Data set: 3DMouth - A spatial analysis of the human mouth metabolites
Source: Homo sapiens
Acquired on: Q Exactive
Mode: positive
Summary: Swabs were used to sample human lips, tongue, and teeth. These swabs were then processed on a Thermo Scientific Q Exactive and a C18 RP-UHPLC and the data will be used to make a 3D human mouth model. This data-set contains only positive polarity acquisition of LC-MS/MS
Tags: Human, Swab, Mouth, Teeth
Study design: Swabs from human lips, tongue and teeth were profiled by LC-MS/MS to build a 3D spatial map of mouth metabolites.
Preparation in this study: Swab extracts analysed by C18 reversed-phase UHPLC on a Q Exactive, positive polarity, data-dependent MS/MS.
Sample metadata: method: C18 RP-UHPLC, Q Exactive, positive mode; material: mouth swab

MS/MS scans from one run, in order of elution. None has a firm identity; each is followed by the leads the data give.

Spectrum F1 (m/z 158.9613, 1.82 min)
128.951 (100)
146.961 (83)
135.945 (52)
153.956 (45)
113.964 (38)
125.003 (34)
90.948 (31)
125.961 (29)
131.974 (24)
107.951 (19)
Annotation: Likely inorganic or metal-containing ion. Estimated probability 0.80.

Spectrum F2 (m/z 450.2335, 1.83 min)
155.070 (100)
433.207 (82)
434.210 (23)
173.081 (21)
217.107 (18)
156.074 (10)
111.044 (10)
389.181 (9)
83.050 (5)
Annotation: Likely 1,4,7,14,17,20-hexaoxacyclohexacosane-8,13,21,26-tetrone, O=C1CCCCC(=O)OCCOCCOC(=O)CCCCC(=O)OCCOCCO1 (C20H32O10, [M+NH4]+). Likely class: Carboxylic acids and derivatives. Estimated probability 0.74.
Candidates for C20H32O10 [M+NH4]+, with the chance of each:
1,4,7,14,17,20-hexaoxacyclohexacosane-8,13,21,26-tetrone, O=C1CCCCC(=O)OCCOCCOC(=O)CCCCC(=O)OCCOCCO1 (74%)
not listed (26%)

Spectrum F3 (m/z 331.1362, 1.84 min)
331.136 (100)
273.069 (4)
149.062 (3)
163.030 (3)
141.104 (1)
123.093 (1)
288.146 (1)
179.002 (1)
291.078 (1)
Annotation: Tentative composition C13H24NaO8+. Another ion of the same compound would help confirm this.

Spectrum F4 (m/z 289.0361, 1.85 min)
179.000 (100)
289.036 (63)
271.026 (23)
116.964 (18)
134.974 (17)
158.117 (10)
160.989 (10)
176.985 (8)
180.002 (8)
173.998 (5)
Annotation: Likely metal adduct ion. Estimated probability 0.61.

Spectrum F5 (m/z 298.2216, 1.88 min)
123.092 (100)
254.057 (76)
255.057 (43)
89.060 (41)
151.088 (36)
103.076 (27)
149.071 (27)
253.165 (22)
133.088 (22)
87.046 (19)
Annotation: Tentative composition C13H32NO6+. A better scan would help confirm this. Much of the strong signal is not assigned to this ion.

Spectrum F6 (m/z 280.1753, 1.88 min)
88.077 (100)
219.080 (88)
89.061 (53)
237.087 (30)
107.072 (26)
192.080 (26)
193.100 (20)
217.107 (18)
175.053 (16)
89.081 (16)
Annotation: Tentative composition C12H26NO6+. A better scan would help confirm this.

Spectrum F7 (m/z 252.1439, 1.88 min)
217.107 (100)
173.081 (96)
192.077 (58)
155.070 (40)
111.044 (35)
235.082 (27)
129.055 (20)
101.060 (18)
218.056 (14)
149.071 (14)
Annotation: Main product ions: 217.107 C10H17O5+, 111.044 C6H7O2+. [M+NH4]+ of C10H18O6; a weak lead is 6-[2-(2-hydroxyethoxy)ethoxy]-6-oxohexanoic acid, O=C(O)CCCCC(=O)OCCOCCO or something close to it. Estimated probability 0.52.
Candidates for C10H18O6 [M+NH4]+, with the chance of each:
6-[2-(2-hydroxyethoxy)ethoxy]-6-oxohexanoic acid, O=C(O)CCCCC(=O)OCCOCCO (41%)
bis(2-hydroxyethyl) hexanedioate, O=C(CCCCC(=O)OCCO)OCCO (22%)
bis(2-hydroxyethyl) 3-methylpentanedioate, CC(CC(=O)OCCO)CC(=O)OCCO (4%)
not listed (33%)

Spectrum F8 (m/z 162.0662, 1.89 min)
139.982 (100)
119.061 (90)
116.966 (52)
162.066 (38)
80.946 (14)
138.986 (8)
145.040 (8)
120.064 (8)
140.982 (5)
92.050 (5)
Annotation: Fragments: 145.040 C8H5N2O+, 119.061 C7H7N2+, 92.050 C6H6N+. Ion C8H8N3O+, likely [M+H]+ of C8H7N3O; structure open. Much of the strong signal is not assigned to this ion.

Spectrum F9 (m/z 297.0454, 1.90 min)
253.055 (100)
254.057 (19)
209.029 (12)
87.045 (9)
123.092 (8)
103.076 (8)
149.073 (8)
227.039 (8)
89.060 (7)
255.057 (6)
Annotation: Ranked ion formulas (unconfirmed): C12H14N2O3PS+ (score 0.11, explains 81%). Neutral losses: CO2 to 253.055. Fragments with one fitting formula: 89.060 C4H9O2+, 87.045 C4H7O2+.

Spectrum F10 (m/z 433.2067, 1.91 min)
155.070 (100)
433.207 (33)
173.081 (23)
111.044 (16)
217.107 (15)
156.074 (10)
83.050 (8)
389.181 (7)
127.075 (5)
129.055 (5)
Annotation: Assigned ions: 389.181 C18H29O9+, 217.107 C10H17O5+, 129.055 C6H9O3+, 127.075 C7H11O2+, 111.044 C6H7O2+, 83.050 C5H7O+. [M+H]+ of C20H32O10; best candidate, uncertain: 1,4,7,14,17,20-hexaoxacyclohexacosane-8,13,21,26-tetrone, O=C1CCCCC(=O)OCCOCCOC(=O)CCCCC(=O)OCCOCCO1. Estimated probability 0.67.
Candidates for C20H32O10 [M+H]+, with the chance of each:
1,4,7,14,17,20-hexaoxacyclohexacosane-8,13,21,26-tetrone, O=C1CCCCC(=O)OCCOCCOC(=O)CCCCC(=O)OCCOCCO1 (67%)
not listed (33%)

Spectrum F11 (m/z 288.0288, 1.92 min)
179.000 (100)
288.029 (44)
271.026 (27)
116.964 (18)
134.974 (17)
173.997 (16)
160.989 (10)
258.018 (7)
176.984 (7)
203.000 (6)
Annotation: Likely iron adduct ion: FeC10H16O6+. Estimated probability 0.79.

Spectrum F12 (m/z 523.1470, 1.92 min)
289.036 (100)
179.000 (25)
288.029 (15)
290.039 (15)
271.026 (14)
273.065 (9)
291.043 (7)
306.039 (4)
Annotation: Ranked ion formulas (unconfirmed): C16H31N2O15S+ (score 0.09, explains 100%).

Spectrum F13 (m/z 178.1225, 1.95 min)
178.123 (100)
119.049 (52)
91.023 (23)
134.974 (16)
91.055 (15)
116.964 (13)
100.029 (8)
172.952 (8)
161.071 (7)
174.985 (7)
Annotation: Fragments: 119.049 C8H7O+, 91.055 C7H7+. Ion formula C11H16NO+; adduct and structure open.

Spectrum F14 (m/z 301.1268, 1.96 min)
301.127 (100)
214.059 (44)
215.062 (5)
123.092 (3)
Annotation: Ion C13H18N4NaO3+, likely [M+Na]+ of C13H18N4O3; structure open. Another ion of the same compound would help confirm this. Estimated probability 0.77.

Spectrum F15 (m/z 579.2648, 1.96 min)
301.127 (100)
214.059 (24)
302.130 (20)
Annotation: Ion C26H36N8NaO6+, likely [2M+Na]+ of C13H18N4O3; structure open. Another ion of the same compound would help confirm this. Estimated probability 0.72.

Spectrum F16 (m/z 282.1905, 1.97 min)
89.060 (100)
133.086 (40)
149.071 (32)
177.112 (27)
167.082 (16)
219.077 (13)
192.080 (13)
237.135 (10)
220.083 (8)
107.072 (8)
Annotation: Fragments with one fitting formula: 89.060 C4H9O2+. Often a marker: 89.060 (polyethylene glycol unit); isomers are possible.

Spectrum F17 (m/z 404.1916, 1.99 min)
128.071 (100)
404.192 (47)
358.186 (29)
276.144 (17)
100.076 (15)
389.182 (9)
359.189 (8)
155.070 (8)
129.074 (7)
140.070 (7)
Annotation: Fragment formulas: 358.186 C17H28NO7+, 276.144 C12H22NO6+, 140.070 C7H10NO2+, 128.071 C6H10NO2+, 100.076 C5H10NO+. Tentative composition C18H30NO9+. Estimated probability 0.61.
Candidates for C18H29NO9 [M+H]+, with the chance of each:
O=C(O)CCCCC(=O)OCCOCCOC(=O)CCN1CCCC1C(=O)O (in silico) (10%)
not listed (90%)

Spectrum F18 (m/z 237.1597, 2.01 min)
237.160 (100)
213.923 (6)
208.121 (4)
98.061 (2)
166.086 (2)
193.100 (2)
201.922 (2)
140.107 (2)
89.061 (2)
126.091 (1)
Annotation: Tentative composition C13H21N2O2+. A better scan would help confirm this. Estimated probability 0.82.

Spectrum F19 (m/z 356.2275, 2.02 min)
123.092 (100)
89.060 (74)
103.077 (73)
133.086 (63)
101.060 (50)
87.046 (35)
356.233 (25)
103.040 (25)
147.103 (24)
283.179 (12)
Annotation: Fragments with one fitting formula: 89.060 C4H9O2+, 87.046 C4H7O2+. Often a marker: 89.060 (polyethylene glycol unit); isomers are possible.

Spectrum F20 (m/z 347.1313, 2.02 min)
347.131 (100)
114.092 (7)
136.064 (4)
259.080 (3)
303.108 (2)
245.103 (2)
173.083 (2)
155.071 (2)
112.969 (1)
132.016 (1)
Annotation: Tentative composition C13H24NaO9+. Another ion of the same compound would help confirm this.

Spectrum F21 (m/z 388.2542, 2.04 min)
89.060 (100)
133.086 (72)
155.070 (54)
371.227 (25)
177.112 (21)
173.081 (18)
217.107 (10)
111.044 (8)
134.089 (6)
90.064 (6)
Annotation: Peaks explained: 371.227 C16H35O9+, 89.060 C4H9O2+. [M+NH4]+ of C16H34O9; best candidate, uncertain: Octaethylene glycol, OCCOCCOCCOCCOCCOCCOCCOCCO. Likely class: Organooxygen compounds. Estimated probability 0.54.
Candidates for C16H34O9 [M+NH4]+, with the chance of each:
Octaethylene glycol, OCCOCCOCCOCCOCCOCCOCCOCCO (54%)
not listed (46%)

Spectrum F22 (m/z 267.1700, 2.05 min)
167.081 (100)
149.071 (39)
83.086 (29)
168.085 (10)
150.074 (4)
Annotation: Fragments: 167.081 C8H11N2O2+, 149.071 C8H9N2O+. Tentative composition C14H23N2O3+. Estimated probability 0.86.

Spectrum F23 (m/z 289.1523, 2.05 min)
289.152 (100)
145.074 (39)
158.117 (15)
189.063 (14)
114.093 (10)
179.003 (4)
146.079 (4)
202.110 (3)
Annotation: Tentative composition C14H22N2NaO3+. Another ion of the same compound would help confirm this. Estimated probability 0.84.

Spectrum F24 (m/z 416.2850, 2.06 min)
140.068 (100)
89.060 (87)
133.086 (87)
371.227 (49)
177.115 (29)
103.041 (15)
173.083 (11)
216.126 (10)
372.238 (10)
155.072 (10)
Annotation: Ion C18H42NO9+, likely [M+NH4]+ of C18H38O9; structure open. Likely class: Organooxygen compounds. A better scan would help confirm this. Estimated probability 0.78.
Candidates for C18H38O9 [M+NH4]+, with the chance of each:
3,6,9,12,15,18,21,24-octaoxahexacosan-1-ol, CCOCCOCCOCCOCCOCCOCCOCCOCCO (30%)
not listed (70%)

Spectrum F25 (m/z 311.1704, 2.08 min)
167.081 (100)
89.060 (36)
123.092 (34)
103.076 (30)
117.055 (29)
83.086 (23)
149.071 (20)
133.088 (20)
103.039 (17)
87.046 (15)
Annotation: Fragment formulas: 103.076 C5H11O2+, 89.060 C4H9O2+. Tentative composition C13H27O8+. Estimated probability 0.69.

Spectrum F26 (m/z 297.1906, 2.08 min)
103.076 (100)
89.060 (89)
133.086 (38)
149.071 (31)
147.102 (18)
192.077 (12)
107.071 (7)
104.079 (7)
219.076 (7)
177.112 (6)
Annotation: Fragment formulas: 177.112 C8H17O4+, 147.102 C7H15O3+, 107.071 C4H11O3+, 103.076 C5H11O2+, 89.060 C4H9O2+. [M+H]+ of C13H28O7; a weak lead is hexaethylene glycol monomethyl ether, COCCOCCOCCOCCOCCOCCO or something close to it. Estimated probability 0.52.
Candidates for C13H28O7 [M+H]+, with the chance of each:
hexaethylene glycol monomethyl ether, COCCOCCOCCOCCOCCOCCO (45%)
not listed (55%)

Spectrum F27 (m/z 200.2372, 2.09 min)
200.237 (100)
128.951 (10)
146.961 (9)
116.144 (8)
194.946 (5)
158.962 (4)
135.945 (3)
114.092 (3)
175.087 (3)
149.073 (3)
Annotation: Tentative composition C13H30N+.

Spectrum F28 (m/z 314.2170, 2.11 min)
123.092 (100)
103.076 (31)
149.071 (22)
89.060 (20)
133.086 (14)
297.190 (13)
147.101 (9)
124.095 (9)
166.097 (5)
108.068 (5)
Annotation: Main product ions: 103.076 C5H11O2+, 89.060 C4H9O2+. Ion formula C13H32NO7+; adduct and structure open. Estimated probability 0.98.

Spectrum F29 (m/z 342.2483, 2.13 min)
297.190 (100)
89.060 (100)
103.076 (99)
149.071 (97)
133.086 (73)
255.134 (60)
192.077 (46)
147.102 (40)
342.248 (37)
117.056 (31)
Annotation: Tentative composition C15H36NO7+. A better scan would help confirm this. Estimated probability 0.73.

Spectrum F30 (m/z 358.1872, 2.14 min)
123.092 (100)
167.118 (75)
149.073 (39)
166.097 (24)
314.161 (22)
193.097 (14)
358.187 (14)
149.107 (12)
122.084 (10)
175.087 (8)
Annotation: Assigned ions: 167.118 C9H15N2O+, 149.073 C8H9N2O+, 123.092 C7H11N2+. Ion C18H24N5O3+, likely [M+H]+ of C18H23N5O3; structure open. Estimated probability 0.87.

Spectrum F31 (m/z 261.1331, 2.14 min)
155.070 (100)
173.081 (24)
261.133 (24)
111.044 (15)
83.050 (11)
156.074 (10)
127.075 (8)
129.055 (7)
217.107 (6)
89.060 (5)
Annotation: Likely magnesium adduct ion: MgC12H19N3O2+. Estimated probability 0.65.

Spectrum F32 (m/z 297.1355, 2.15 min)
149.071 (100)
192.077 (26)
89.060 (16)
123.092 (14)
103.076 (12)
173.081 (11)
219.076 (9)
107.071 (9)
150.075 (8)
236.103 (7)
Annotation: Tentative composition C16H17N4O2+. Another ion of the same compound would help confirm this. Estimated probability 0.61.

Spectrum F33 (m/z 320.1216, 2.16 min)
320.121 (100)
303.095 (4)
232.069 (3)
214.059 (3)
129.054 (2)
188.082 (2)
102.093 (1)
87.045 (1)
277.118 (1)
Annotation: Assigned ions: 303.095 C13H16N2NaO5+, 277.118 C12H18N2NaO4+, 232.069 C9H11N3NaO3+, 214.059 C9H9N3NaO2+, 102.093 C5H12NO+, 87.045 C4H7O2+. Ion C13H19N3NaO5+, likely [M+Na]+ of C13H19N3O5; structure open. Estimated probability 0.89.

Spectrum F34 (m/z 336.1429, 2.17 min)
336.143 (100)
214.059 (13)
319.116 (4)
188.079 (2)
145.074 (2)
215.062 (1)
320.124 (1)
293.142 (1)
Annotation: Peaks explained: 319.116 C16H16N4NaO2+, 214.059 C9H9N3NaO2+. Ion C16H19N5NaO2+, likely [M+Na]+ of C16H19N5O2; structure open. Estimated probability 0.82.
